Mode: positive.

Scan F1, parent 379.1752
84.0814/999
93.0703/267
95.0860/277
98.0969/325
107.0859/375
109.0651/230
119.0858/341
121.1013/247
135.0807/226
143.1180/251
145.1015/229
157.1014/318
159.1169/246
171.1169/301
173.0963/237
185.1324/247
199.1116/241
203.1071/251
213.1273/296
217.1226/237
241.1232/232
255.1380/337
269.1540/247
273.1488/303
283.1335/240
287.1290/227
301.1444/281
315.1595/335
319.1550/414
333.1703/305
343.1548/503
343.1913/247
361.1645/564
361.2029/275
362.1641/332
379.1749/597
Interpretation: Precursor loses 2 H2O to 343.1548, CH2O2 to 333.1703, C2H4O2 to 319.1550, CH2O2 + H2O to 315.1595. By mass alone: 171.1169 C13H15+, 159.1169 C12H15+, 157.1014 C12H13+, 143.1180 C7H15N2O+, 135.0807 C9H11O+, 121.1013 C9H13+, 119.0858 C9H11+, 109.0651 C7H9O+, 107.0859 C8H11+, 98.0969 C6H12N+, 95.0860 C7H11+, 93.0703 C7H9+, 84.0814 C5H10N+. No confident formula. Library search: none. Retention time: 7.5 min.

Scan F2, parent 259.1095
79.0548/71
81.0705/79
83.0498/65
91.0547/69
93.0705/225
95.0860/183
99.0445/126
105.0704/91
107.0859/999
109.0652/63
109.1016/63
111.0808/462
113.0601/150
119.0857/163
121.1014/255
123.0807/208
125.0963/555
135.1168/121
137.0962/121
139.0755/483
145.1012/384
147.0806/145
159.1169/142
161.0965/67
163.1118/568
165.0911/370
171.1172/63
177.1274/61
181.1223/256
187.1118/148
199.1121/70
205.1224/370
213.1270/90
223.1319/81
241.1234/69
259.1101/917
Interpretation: Formula candidates: C12H20O4P+ (91% of fragment height); C13H20ClO3+ (100% of fragment height). The first would be C12H19O4P as [M+H]+. Assuming C12H20O4P+: main product ions: 177.1274 C12H17O+, 163.1118 C11H15O+, 161.0965 C11H13O+, 159.1169 C12H15+, 147.0806 C10H11O+, 137.0962 C9H13O+, 135.1168 C10H15+, 125.0963 C8H13O+, 123.0807 C8H11O+, 121.1014 C9H13+, 119.0857 C9H11+, 111.0808 C7H11O+, 109.1016 C8H13+, 109.0652 C7H9O+, 107.0859 C8H11+, 105.0704 C8H9+, 95.0860 C7H11+, 93.0705 C7H9+, 91.0547 C7H7+, 83.0498 C5H7O+, 81.0705 C6H9+, 79.0548 C6H7+. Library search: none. Retention time: 7.5 min.

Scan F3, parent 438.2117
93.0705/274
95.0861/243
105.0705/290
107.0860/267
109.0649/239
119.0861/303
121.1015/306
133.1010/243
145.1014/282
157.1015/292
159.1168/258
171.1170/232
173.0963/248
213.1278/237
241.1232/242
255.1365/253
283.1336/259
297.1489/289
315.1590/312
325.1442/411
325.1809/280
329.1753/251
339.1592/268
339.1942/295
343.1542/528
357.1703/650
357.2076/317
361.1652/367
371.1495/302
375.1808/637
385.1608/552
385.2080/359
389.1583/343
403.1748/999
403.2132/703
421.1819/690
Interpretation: Ion C22H32NO8+, likely [M+NH4]+ of C22H28O8; structure open. Retention time: 7.6 min.
Peak assignments: 93.0705 C7H9+; 95.0861 C7H11+; 105.0705 C8H9+; 107.0860 C8H11+; 109.0649 C7H9O+; 119.0861 C9H11+; 121.1015 C9H13+; 157.1015 C12H13+; 159.1168 C12H15+; 171.1170 C13H15+; 173.0963 C12H13O+; 213.1278 C15H17O+; 241.1232 C16H17O2+; 297.1489 C19H21O3+; 325.1442 C20H21O4+; 325.1809 C21H25O3+; 329.1753 C20H25O4+; 339.1592 C21H23O4+; 343.1542 C20H23O5+; 357.1703 C21H25O5+; 361.1652 C20H25O6+; 371.1495 C21H23O6+; 375.1808 C21H27O6+

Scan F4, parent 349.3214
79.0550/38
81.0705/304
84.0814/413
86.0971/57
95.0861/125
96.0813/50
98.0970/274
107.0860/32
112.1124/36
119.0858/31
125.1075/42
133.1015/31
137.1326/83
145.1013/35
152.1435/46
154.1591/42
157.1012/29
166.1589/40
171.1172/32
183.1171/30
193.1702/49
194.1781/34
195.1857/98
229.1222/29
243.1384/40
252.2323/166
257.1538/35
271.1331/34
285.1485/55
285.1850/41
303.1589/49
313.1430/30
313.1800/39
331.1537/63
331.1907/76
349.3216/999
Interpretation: Formula candidates: C22H41N2O+ (73% of fragment height). The first would be C22H40N2O as [M+H]+. Assuming C22H41N2O+: assigned ions: 252.2323 C16H30NO+, 195.1857 C12H23N2+, 193.1702 C12H21N2+, 183.1171 C14H15+, 171.1172 C13H15+, 166.1589 C11H20N+, 157.1012 C12H13+, 154.1591 C10H20N+, 152.1435 C10H18N+, 137.1326 C10H17+, 125.1075 C7H13N2+, 119.0858 C9H11+, 112.1124 C7H14N+, 107.0860 C8H11+, 98.0970 C6H12N+, 96.0813 C6H10N+, 95.0861 C7H11+, 86.0971 C5H12N+, 84.0814 C5H10N+, 81.0705 C6H9+, 79.0550 C6H7+. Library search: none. Retention time: 7.6 min.

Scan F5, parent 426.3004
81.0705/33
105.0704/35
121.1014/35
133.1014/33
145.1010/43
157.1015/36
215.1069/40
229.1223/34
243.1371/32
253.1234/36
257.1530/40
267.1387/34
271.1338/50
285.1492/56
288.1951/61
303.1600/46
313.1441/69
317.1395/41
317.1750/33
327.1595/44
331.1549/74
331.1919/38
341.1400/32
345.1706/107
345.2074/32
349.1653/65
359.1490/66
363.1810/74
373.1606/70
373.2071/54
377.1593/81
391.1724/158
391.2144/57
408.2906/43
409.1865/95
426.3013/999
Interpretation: Best ion formula, uncertain: C27H40NO3+. The call may need more than this one scan. Retention time: 7.6 min.

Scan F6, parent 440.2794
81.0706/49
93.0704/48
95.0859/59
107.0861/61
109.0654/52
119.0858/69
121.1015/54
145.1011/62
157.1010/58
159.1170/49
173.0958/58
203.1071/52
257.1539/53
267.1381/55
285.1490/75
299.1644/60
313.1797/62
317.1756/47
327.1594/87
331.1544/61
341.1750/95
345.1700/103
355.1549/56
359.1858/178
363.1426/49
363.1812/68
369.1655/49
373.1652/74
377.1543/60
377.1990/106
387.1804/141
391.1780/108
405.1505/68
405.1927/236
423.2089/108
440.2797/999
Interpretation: By mass alone: 159.1170 C12H15+, 121.1015 C9H13+, 119.0858 C9H11+, 109.0654 C7H9O+, 107.0861 C8H11+, 95.0859 C7H11+, 93.0704 C7H9+, 81.0706 C6H9+. No confident formula. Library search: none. Retention time: 7.6 min.

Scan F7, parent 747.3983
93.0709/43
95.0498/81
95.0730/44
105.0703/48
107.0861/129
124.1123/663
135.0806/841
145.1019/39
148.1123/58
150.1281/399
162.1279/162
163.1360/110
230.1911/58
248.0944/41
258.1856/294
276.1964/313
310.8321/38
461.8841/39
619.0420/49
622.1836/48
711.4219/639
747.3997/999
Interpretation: By mass alone: 162.1279 C11H16N+, 150.1281 C10H16N+, 148.1123 C10H14N+, 135.0806 C9H11O+, 124.1123 C8H14N+, 107.0861 C8H11+, 105.0703 C8H9+, 95.0498 C6H7O+. No confident formula. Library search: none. Retention time: 7.6 min.

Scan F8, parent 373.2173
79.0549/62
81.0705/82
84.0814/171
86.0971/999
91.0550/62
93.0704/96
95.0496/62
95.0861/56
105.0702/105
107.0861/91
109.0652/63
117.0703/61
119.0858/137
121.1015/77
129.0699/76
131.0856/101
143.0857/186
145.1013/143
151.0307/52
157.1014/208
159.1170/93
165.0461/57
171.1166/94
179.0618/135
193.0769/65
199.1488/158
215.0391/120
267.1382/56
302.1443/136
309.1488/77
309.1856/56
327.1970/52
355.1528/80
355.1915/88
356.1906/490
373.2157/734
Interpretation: By mass alone: 159.1170 C12H15+, 157.1014 C12H13+, 143.0857 C11H11+, 131.0856 C10H11+, 129.0699 C10H9+, 121.1015 C9H13+, 119.0858 C9H11+, 117.0703 C9H9+, 109.0652 C7H9O+, 107.0861 C8H11+, 105.0702 C8H9+, 95.0861 C7H11+, 95.0496 C6H7O+, 93.0704 C7H9+, 91.0550 C7H7+, 86.0971 C5H12N+, 84.0814 C5H10N+, 81.0705 C6H9+, 79.0549 C6H7+. No confident formula. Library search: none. Retention time: 7.6 min.

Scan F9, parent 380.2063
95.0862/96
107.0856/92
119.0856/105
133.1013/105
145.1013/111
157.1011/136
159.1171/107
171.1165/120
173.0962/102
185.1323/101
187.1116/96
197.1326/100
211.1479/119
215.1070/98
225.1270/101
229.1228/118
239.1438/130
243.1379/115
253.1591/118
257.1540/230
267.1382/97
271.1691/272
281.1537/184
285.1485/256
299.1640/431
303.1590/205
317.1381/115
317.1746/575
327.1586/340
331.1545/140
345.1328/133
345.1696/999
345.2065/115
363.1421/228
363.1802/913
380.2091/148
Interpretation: Ion C20H30NO6+, likely [M+NH4]+ of C20H26O6; structure open. Retention time: 7.6 min.

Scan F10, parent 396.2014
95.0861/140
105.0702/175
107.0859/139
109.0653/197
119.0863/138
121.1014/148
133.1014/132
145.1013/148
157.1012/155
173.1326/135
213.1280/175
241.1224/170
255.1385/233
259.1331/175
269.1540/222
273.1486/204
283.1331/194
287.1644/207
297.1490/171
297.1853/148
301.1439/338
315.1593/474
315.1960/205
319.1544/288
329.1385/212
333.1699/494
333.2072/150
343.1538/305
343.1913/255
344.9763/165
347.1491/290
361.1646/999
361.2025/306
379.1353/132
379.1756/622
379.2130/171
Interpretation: Ion C20H30NO7+, likely [M+NH4]+ of C20H26O7; structure open. Retention time: 7.6 min.
Peak assignments: 95.0861 C7H11+; 105.0702 C8H9+; 107.0859 C8H11+; 109.0653 C7H9O+; 119.0863 C9H11+; 121.1014 C9H13+; 157.1012 C12H13+; 173.1326 C13H17+; 213.1280 C15H17O+; 255.1385 C17H19O2+; 259.1331 C16H19O3+; 269.1540 C18H21O2+; 273.1486 C17H21O3+; 283.1331 C18H19O3+; 287.1644 C18H23O3+; 297.1490 C19H21O3+; 301.1439 C18H21O4+; 315.1593 C19H23O4+; 319.1544 C18H23O5+; 329.1385 C19H21O5+; 333.1699 C19H25O5+; 347.1491 C19H23O6+; 379.1756 C20H27O7+

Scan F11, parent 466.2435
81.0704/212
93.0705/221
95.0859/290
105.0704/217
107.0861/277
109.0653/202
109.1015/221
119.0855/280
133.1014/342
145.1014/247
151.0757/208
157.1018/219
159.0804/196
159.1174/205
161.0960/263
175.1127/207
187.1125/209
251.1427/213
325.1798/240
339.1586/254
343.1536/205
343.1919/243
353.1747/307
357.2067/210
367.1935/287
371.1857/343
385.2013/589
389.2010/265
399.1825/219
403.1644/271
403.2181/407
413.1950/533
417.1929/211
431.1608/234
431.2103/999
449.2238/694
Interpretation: Ion C24H36NO8+, likely [M+NH4]+ of C24H32O8; structure open. Retention time: 7.6 min.
Peak assignments: 81.0704 C6H9+; 93.0705 C7H9+; 95.0859 C7H11+; 105.0704 C8H9+; 107.0861 C8H11+; 109.0653 C7H9O+; 109.1015 C8H13+; 119.0855 C9H11+; 151.0757 C9H11O2+; 157.1018 C12H13+; 159.0804 C11H11O+; 159.1174 C12H15+; 161.0960 C11H13O+; 175.1127 C12H15O+; 187.1125 C13H15O+; 343.1919 C21H27O4+; 357.2067 C22H29O4+; 371.1857 C22H27O5+; 385.2013 C23H29O5+; 399.1825 C23H27O6+; 417.1929 C23H29O7+

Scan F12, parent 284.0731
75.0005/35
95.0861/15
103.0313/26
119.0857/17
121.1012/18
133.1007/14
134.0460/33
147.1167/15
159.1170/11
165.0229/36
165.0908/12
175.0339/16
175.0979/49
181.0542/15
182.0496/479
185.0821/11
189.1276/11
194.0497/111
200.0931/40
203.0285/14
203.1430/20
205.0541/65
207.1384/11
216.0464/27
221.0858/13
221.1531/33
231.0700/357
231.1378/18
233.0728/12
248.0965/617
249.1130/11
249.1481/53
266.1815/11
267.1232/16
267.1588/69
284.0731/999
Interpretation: Ion C11H15ClN5S+, likely [M+H]+ of C11H14ClN5S; structure open. Retention time: 7.7 min.
Peak assignments: 103.0313 C5H8Cl+; 134.0460 C5H4N5+; 175.0979 C9H11N4+; 194.0497 C7H8N5S+; 200.0931 C10H10N5+; 248.0965 C11H14N5S+; 284.0731 precursor

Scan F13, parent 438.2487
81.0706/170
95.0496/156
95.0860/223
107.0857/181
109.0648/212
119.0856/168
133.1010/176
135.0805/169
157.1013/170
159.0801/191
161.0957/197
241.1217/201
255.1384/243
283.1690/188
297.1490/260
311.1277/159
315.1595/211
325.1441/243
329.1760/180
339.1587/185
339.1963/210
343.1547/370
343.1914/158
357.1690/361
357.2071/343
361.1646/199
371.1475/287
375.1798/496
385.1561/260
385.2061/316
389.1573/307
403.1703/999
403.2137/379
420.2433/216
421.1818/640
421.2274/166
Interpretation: Best ion formula, uncertain: C23H36NO7+. This scan alone may not settle the call. Retention time: 7.7 min.

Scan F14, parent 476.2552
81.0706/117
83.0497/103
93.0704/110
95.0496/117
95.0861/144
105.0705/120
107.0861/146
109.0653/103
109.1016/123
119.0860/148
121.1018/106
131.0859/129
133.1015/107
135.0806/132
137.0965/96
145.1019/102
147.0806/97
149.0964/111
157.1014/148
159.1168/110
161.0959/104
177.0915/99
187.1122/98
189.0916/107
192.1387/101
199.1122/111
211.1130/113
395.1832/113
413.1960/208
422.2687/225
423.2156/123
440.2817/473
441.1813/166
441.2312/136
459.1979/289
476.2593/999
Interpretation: By mass alone: 157.1014 C12H13+, 149.0964 C10H13O+, 137.0965 C9H13O+, 135.0806 C9H11O+, 131.0859 C10H11+, 121.1018 C9H13+, 119.0860 C9H11+, 109.1016 C8H13+, 109.0653 C7H9O+, 107.0861 C8H11+, 105.0705 C8H9+, 95.0861 C7H11+, 95.0496 C6H7O+, 93.0704 C7H9+, 83.0497 C5H7O+, 81.0706 C6H9+. No confident formula. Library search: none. Retention time: 7.7 min.

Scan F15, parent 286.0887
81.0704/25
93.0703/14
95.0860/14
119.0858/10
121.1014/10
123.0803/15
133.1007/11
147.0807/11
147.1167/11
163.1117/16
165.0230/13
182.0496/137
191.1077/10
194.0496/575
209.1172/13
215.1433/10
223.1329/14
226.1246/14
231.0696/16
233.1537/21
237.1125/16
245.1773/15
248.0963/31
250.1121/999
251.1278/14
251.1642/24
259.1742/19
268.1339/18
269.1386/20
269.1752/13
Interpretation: Ion C11H17ClN5S+, likely [M+H]+ of C11H16ClN5S; structure open. Retention time: 7.7 min.
Peak assignments: 182.0496 C6H8N5S+; 250.1121 C11H16N5S+

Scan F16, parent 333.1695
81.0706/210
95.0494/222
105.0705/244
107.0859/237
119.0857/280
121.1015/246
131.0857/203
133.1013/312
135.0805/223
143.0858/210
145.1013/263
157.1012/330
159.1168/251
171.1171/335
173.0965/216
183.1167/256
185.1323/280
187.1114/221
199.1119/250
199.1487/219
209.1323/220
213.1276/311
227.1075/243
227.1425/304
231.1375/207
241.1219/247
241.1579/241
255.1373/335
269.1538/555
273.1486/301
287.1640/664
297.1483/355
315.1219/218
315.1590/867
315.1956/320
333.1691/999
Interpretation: The ion is C19H25O5+. Retention time: 7.7 min.
Peak assignments: 81.0706 C6H9+; 95.0494 C6H7O+; 105.0705 C8H9+; 107.0859 C8H11+; 119.0857 C9H11+; 121.1015 C9H13+; 131.0857 C10H11+; 135.0805 C9H11O+; 143.0858 C11H11+; 157.1012 C12H13+; 159.1168 C12H15+; 171.1171 C13H15+; 173.0965 C12H13O+; 183.1167 C14H15+; 185.1323 C14H17+; 199.1119 C14H15O+; 199.1487 C15H19+; 209.1323 C16H17+; 213.1276 C15H17O+; 227.1075 C15H15O2+; 269.1538 C18H21O2+; 273.1486 C17H21O3+; 333.1691 precursor

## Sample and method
MS platform: Q Exactive
Preparation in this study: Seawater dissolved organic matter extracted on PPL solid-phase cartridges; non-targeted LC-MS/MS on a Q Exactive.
This injection: run type: pooled QC
Title: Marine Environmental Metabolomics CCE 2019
